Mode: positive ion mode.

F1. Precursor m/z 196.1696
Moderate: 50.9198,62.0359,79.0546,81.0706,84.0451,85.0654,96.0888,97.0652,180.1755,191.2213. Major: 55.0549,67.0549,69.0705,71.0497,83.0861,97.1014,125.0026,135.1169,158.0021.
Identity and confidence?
Best ion formula, uncertain: C12H22NO+. Estimated probability 0.81. Elutes at 6.4 min.
Peaks: 55.0549 C4H7+; 67.0549 C5H7+; 69.0705 C5H9+; 71.0497 C4H7O+; 79.0546 C6H7+; 81.0706 C6H9+; 83.0861 C6H11+; 84.0451 C4H6NO+; 85.0654 C5H9O+; 97.0652 C6H9O+ loss of C6H13N; 97.1014 C7H13+ loss of C5H9NO; 135.1169 C10H15+ loss of C2H7NO
Ranked candidates for C12H23NO2 [M+H-H2O]+: 0.10 12-aminododec-8-enoic acid, NCCCC=CCCCCCCC(=O)O; 0.90 none of these

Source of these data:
Organism listed for the study: Water
Material: river water passive sampler extract
Method: in-house method, reversed-phase LC-HRMS
Accession: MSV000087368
